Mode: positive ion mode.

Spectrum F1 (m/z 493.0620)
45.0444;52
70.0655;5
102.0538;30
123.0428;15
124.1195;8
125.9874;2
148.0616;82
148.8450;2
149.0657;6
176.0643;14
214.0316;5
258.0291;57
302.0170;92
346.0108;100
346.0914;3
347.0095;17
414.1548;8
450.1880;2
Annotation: Fragments with one fitting formula: 148.0616 C6H6N5+, 70.0655 C4H8N+. Observed at 2303 s.

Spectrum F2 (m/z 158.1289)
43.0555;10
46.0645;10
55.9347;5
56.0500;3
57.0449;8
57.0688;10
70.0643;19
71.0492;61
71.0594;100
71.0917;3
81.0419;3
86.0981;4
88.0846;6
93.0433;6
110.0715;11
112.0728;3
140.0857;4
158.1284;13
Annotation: Tentative composition C7H16N3O+. Possibly formed in the source. Estimated probability 0.80. Observed at 2317 s.
Peaks:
46.0645 C2H8N+
57.0449 C2H5N2+
70.0643 C4H8N+ (C3H8N2O lost)
71.0492 C4H7O+ (C3H9N3 lost)
71.0594 C3H7N2+ (C4H9NO lost)
110.0715 C5H8N3+ (C2H8O lost)
158.1284 C7H16N3O+ (precursor)

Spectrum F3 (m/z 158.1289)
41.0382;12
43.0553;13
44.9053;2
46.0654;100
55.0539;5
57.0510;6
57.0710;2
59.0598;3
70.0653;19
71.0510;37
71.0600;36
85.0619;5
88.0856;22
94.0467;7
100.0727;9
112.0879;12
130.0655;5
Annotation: C7H16N3O+; most likely C7H15N3O as [M+H]+. No structure assigned. Estimated probability 0.82. Observed at 2358 s.
Peaks:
41.0382 C3H5+
46.0654 C2H8N+
55.0539 C4H7+
70.0653 C4H8N+ (C3H8N2O lost)
71.0600 C3H7N2+ (C4H9NO lost)

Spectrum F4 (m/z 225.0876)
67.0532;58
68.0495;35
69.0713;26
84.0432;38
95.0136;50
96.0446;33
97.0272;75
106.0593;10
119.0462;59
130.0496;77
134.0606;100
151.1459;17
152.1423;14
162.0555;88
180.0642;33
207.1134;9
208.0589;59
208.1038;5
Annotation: C10H13N2O4+; most likely C10H12N2O4 as [M+H]+. No structure assigned. Class: Carboxylic acids and derivatives. This scan alone may not settle the call. Estimated probability 0.81. Observed at 2382 s.
Structure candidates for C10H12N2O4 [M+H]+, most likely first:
0.16 NC(=O)CCC(N=Cc1ccco1)C(=O)O (in silico)
0.84 other
Peaks:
67.0532 C5H7+
68.0495 C4H6N+
95.0136 C5H3O2+
96.0446 C5H6NO+
130.0496 C5H8NO3+ (C5H5NO lost)
134.0606 C8H8NO+ (C2H5NO3 lost)
162.0555 C9H8NO2+ (CH5NO2 lost)

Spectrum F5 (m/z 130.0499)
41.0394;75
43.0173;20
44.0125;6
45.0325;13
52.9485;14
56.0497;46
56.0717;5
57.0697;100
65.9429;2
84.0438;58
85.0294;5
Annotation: Composition C5H8NO3+; not identified further. This scan alone may not settle the call. Estimated probability 0.98. Observed at 2391 s.
Peaks:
41.0394 C3H5+ (C2H3NO3 lost)
43.0173 C2H3O+ (C3H5NO2 lost)
44.0125 CH2NO+ (C4H6O2 lost)
45.0325 C2H5O+ (C3H3NO2 lost)
56.0497 C3H6N+ (C2H2O3 lost)
84.0438 C4H6NO+ (CH2O2 lost)

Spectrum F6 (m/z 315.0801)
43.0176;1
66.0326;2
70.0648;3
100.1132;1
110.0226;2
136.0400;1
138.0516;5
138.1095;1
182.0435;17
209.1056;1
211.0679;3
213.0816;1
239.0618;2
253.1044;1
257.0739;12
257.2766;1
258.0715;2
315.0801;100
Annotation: Composition C10H16N2NaO8+; not identified further. Class: Carboxylic acids and derivatives. Another ion of the same compound would help confirm this. Estimated probability 0.98. Observed at 2444 s.
Peaks:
43.0176 C2H3O+
70.0648 C4H8N+
110.0226 C5H4NO2+
136.0400 C7H6NO2+
138.0516 C5H9NNaO2+
211.0679 C7H12N2NaO4+
257.0739 C8H14N2NaO6+ (C2H2O2 lost)
315.0801 C10H16N2NaO8+ (precursor)

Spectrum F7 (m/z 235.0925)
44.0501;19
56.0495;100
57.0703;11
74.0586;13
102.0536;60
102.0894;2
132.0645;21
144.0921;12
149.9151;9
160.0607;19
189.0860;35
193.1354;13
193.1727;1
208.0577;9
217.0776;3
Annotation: Tentatively Ethylenediaminetriacetic acid, O=C(O)CNCCN(CC(=O)O)CC(=O)O (C8H14N2O6, [M+H]+). Class: Carboxylic acids and derivatives. This scan alone may not settle the call. Estimated probability 0.66. Observed at 2467 s.
Structure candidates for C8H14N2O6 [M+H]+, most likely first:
0.66 Ethylenediaminetriacetic acid, O=C(O)CNCCN(CC(=O)O)CC(=O)O
0.34 other
Peaks:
44.0501 C2H6N+
56.0495 C3H6N+
57.0703 C4H9+
132.0645 C5H10NO3+
160.0607 C6H10NO4+ (C2H5NO2 lost)
189.0860 C7H13N2O4+ (CH2O2 lost)

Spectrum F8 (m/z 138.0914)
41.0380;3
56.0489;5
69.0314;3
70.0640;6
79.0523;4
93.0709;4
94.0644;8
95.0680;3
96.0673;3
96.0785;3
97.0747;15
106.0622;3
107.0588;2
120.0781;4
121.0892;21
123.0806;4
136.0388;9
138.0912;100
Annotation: C8H12NO+; most likely C8H11NO as [M+H]+. No structure assigned. Observed at 2502 s.

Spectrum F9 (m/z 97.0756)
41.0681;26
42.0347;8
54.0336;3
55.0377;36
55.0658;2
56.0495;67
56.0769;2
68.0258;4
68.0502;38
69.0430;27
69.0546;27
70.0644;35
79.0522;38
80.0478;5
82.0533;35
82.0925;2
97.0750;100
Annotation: Composition C5H9N2+; not identified further. This scan alone may not settle the call. Estimated probability 0.98. Observed at 2527 s.
Peaks:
42.0347 C2H4N+ (C3H5N lost)
54.0336 C3H4N+ (C2H5N lost)
56.0495 C3H6N+ (C2H3N lost)
68.0502 C4H6N+ (CH3N lost)
70.0644 C4H8N+ (HCN lost)
97.0750 C5H9N2+ (precursor)

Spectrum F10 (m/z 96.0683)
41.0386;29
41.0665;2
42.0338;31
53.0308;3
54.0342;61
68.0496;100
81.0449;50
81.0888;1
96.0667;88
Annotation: Fragments with one fitting formula: 81.0449 C4H5N2+, 68.0496 C4H6N+, 54.0342 C3H4N+, 42.0338 C2H4N+, 41.0386 C3H5+. Observed at 2537 s.

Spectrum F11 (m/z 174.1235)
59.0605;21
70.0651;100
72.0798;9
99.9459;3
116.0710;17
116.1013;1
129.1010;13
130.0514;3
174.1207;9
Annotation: C7H16N3O2+; most likely C7H15N3O2 as [M+H]+. No structure assigned. Class: Carboxylic acids and derivatives. Estimated probability 0.98. Observed at 2550 s.
Structure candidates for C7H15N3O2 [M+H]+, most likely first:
0.30 NIO, CC(=N)NCCCC(N)C(=O)O
0.03 5-amino-2-(2-aminoethylideneamino)pentanoic acid, NCC=NC(CCCN)C(=O)O
0.67 other
Peaks:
59.0605 C2H7N2+
70.0651 C4H8N+
72.0798 C4H10N+
116.0710 C5H10NO2+ (C2H6N2 lost)

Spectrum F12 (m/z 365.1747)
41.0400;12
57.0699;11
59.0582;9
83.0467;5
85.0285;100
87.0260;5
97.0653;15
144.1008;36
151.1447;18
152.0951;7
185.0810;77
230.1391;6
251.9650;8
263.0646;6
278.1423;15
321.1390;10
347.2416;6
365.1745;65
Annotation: Fragments with one fitting formula: 97.0653 C6H9O+, 85.0285 C4H5O2+, 57.0699 C4H9+. Observed at 2557 s.

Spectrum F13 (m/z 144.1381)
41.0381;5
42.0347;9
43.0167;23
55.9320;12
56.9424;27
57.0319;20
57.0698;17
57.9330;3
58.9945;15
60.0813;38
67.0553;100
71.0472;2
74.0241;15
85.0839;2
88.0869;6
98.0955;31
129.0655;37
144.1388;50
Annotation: C8H18NO+; most likely C8H17NO as [M+H]+. No structure assigned. Observed at 2570 s.

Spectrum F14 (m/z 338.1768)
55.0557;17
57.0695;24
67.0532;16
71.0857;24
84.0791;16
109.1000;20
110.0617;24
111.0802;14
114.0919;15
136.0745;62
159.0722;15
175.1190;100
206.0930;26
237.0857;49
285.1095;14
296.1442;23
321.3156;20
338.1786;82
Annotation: Fragments with one fitting formula: 114.0919 C6H12NO+, 111.0802 C7H11O+, 71.0857 C5H11+, 57.0695 C4H9+. Observed at 2584 s.

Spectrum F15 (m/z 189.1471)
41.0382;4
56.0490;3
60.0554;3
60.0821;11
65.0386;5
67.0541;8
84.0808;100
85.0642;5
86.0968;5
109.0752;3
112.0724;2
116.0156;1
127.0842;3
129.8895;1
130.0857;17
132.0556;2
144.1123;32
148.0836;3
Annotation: Fragments with one fitting formula: 144.1123 C6H14N3O+. Observed at 2599 s.

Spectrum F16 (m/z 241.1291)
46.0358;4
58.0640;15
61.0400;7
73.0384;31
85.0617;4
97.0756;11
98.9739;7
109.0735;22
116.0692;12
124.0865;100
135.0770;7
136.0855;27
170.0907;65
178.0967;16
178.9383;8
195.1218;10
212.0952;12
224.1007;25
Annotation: Composition C10H17N4O3+; not identified further. This scan alone may not settle the call. Observed at 2614 s.

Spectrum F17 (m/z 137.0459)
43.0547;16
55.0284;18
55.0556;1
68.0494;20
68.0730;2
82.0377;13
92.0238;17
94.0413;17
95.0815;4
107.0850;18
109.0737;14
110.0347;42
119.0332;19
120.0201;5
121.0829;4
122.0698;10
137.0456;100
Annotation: C5H5N4O+; most likely C5H4N4O as [M+H]+. No structure assigned. Observed at 2626 s.

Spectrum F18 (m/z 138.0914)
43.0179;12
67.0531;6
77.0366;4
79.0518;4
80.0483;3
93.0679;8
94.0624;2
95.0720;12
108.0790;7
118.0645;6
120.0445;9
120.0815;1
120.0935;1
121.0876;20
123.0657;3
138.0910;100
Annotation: Tentative composition C8H12NO+. Possibly formed in the source. Observed at 2713 s.

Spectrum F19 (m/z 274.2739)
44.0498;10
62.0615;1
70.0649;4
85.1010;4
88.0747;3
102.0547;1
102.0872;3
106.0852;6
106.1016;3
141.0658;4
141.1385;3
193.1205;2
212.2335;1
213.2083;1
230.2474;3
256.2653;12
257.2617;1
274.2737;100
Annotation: Composition C16H36NO2+; not identified further. Observed at 2723 s.

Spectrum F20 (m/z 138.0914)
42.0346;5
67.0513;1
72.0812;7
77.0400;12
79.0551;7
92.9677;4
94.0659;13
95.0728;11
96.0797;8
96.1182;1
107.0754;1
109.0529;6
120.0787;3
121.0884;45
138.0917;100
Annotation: Composition C8H12NO+; not identified further. This scan alone may not settle the call. Estimated probability 0.98. Observed at 2779 s.
Structure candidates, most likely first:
0.23 2,4,6-Trimethylpyridine 1-oxide, Cc1cc(C)[n+]([O-])c(C)c1 as [M+H]+
0.12 1-hydroxy-2,4,5-trimethylpyridin-1-ium, Cc1cc(C)[n+](O)cc1C as [M]+
0.09 1-hydroxy-2,3,6-trimethylpyridin-1-ium, Cc1ccc(C)[n+](O)c1C as [M]+
0.06 1-hydroxy-2,3,4-trimethylpyridin-1-ium, Cc1cc[n+](O)c(C)c1C as [M]+
0.04 2,3,5-trimethyl-1-oxidopyridin-1-ium, Cc1cc(C)c(C)[n+]([O-])c1 as [M+H]+
0.46 other
Peaks:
42.0346 C2H4N+ (C6H8O lost)
72.0812 C4H10N+ (C4H2O lost)
79.0551 C6H7+ (C2H5NO lost)
94.0659 C6H8N+ (C2H4O lost)
96.0797 C6H10N+ (C2H2O lost)
109.0529 C6H7NO+•
121.0884 C8H11N+•
138.0917 C8H12NO+ (precursor)

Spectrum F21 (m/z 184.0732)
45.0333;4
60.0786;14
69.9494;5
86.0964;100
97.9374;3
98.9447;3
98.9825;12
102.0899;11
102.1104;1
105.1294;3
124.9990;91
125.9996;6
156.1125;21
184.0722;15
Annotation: Tentative composition C5H15NO4P+. The call may need more than this one scan. Estimated probability 0.84. Observed at 2785 s.
Peaks:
86.0964 C5H12N+ (H3PO4 lost)
124.9990 C2H6O4P+ (C3H9N lost)
184.0722 C5H15NO4P+ (precursor)

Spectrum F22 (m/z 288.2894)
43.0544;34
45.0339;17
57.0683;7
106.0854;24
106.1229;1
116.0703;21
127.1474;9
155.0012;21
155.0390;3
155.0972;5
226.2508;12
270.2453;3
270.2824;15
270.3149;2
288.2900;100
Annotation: Composition C17H38NO2+; not identified further. Observed at 2822 s.

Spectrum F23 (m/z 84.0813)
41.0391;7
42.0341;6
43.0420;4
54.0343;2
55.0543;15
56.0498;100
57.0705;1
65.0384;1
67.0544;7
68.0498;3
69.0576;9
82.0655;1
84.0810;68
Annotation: C5H10N+; most likely C5H9N as [M+H]+. No structure assigned. Estimated probability 0.79. Observed at 2835 s.
Peaks:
41.0391 C3H5+ (C2H5N lost)
42.0341 C2H4N+ (C3H6 lost)
55.0543 C4H7+ (CH3N lost)
56.0498 C3H6N+ (C2H4 lost)
67.0544 C5H7+ (NH3 lost)
84.0810 C5H10N+ (precursor)

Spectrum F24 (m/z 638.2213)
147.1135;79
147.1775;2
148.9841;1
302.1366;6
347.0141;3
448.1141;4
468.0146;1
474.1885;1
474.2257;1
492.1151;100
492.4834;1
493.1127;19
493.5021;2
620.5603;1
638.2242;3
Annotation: Tentative formulas, best first: C32H41NNaO7S2+ 0.08. Observed at 2847 s.

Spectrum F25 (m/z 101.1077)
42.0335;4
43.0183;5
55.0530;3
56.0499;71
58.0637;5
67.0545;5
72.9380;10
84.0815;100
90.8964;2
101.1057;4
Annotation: Tentative composition C5H13N2+. Another ion of the same compound would help confirm this. Estimated probability 0.57. Observed at 2849 s.
Peaks:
56.0499 C3H6N+ (C2H7N lost)
84.0815 C5H10N+ (NH3 lost)

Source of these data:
Organism or sample type: Homo sapiens
MS platform: 6545 Q-TOF LC/MS
Study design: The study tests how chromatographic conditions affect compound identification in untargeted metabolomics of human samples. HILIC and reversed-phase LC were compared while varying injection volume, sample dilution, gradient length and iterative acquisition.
Dose: 10 uL injection
Project: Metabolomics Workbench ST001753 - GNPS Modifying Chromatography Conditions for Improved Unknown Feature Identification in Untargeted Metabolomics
